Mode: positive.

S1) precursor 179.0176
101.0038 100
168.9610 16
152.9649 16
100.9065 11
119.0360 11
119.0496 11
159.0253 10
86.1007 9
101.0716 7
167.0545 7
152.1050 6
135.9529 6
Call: Ion formula probably C4H12NaO2S2+. This scan alone may not settle the call. It comes off at 6.1 min.
Assigned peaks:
  m/z 101.0038 C2H6NaOS+ (C2H6OS lost)

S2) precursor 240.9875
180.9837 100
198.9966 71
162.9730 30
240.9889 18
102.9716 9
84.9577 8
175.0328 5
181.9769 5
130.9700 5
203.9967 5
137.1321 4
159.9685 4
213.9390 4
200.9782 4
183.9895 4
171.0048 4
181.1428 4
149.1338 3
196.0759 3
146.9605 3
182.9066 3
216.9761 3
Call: Likely inorganic or metal-containing ion. It comes off at 6.1 min.

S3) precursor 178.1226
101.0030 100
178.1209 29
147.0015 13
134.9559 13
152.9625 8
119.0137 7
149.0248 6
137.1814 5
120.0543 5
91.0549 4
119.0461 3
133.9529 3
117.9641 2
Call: Ion formula probably C11H16NO+. This scan alone may not settle the call. Some main peaks are unassigned, so the spectrum may be mixed. It comes off at 6.1 min.

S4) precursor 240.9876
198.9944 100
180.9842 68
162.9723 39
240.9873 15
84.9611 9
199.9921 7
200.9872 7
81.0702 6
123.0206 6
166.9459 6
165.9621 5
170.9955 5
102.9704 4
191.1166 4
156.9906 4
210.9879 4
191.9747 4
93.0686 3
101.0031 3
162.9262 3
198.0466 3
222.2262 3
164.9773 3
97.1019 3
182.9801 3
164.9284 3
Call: Likely inorganic or metal-containing ion. It comes off at 6.1 min.

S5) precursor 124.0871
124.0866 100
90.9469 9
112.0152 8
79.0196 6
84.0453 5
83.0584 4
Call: Ion formula probably C6H10N3+. This scan alone may not settle the call. It comes off at 6.1 min.

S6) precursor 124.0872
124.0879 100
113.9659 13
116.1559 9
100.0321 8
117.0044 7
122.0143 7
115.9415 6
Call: Ion formula probably C6H10N3+. This scan alone may not settle the call. It comes off at 6.1 min.

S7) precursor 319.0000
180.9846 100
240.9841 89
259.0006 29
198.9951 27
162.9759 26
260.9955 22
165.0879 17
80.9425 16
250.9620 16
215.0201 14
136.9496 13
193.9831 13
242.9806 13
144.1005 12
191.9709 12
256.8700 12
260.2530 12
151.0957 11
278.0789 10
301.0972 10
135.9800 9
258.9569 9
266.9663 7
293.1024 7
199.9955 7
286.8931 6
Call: Likely iron adduct ion: FeC6H17NO8S+. It comes off at 6.1 min.

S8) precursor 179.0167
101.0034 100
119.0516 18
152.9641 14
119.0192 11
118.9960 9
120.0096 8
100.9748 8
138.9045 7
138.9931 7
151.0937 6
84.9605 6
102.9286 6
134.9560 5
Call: Ion formula probably C4H12NaO2S2+. This scan alone may not settle the call. It comes off at 6.2 min.
Assigned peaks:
  m/z 101.0034 C2H6NaOS+ (C2H6OS lost)

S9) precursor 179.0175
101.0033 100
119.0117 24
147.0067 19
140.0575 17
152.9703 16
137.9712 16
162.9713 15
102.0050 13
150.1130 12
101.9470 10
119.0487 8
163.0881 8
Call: Ion formula probably C4H12NaO2S2+. This scan alone may not settle the call. It comes off at 6.2 min.

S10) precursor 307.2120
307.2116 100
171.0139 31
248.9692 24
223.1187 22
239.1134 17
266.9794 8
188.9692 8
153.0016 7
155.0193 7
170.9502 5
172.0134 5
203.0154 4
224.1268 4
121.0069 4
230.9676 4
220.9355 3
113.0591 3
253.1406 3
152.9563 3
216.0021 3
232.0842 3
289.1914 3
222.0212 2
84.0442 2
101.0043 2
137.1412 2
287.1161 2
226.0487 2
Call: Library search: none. No formula scored well. Small ions: 84.0442 C4H6NO+. It comes off at 6.2 min.

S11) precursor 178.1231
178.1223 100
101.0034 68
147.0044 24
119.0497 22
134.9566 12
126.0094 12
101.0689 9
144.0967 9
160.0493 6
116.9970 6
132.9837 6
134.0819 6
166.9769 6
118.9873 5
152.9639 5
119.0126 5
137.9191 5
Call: Ion formula probably C11H16NO+. This scan alone may not settle the call. It comes off at 6.2 min.

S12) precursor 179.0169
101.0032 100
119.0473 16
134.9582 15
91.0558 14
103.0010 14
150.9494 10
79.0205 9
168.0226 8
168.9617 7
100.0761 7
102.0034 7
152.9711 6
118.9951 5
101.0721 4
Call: Ion formula probably C4H12NaO2S2+. This ion alone may not settle the call. It comes off at 6.2 min.
Assigned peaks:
  m/z 79.0205 C2H7OS+ (C2H5NaOS lost)
  m/z 101.0032 C2H6NaOS+ (C2H6OS lost)

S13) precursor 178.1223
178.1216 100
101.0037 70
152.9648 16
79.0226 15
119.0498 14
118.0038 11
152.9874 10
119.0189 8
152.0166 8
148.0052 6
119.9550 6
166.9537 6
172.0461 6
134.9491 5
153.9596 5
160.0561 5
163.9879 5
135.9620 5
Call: Ion formula probably C11H16NO+. It comes off at 6.3 min.

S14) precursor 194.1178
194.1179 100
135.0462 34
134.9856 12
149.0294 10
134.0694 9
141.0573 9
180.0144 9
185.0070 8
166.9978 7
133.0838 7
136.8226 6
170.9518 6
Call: Ion formula probably C11H16NO2+. This scan alone may not settle the call. It comes off at 6.3 min.

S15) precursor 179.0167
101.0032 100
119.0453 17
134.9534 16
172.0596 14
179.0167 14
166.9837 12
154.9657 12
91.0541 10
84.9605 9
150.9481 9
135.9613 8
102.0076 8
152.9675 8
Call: Ion formula probably C4H12NaO2S2+. This ion alone may not settle the call. It comes off at 6.3 min.
Assigned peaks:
  m/z 101.0032 C2H6NaOS+ (C2H6OS lost)
  m/z 134.9534 CH4NaO2S2+ (C3H8 lost)
  m/z 179.0167 C4H12NaO2S2+ (precursor)

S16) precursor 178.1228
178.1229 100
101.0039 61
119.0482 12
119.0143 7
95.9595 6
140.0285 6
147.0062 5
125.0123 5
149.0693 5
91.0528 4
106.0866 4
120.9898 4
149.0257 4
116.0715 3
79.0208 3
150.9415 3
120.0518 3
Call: Composition C11H16NO+; not identified further. This scan alone may not settle the call. It comes off at 6.3 min.

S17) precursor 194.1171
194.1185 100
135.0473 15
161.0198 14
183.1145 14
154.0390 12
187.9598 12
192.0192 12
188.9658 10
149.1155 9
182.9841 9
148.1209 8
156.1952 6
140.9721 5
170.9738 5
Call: Ion formula probably C11H16NO2+. This scan alone may not settle the call. It comes off at 6.4 min.

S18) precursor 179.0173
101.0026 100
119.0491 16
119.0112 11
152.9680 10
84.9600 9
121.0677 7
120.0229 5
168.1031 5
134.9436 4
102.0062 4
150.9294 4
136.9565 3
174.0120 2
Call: Composition C4H12NaO2S2+; not identified further. This scan alone may not settle the call. It comes off at 6.4 min.
Assigned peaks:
  m/z 101.0026 C2H6NaOS+ (C2H6OS lost)

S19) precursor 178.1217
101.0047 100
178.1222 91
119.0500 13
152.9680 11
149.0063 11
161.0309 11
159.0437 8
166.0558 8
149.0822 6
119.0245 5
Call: Ion formula probably C11H16NO+. This scan alone may not settle the call. Some main peaks are unassigned, so the spectrum may be mixed. It comes off at 6.4 min.

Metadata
Mass spectrometer: maXis
Sample: run type: blank
Project: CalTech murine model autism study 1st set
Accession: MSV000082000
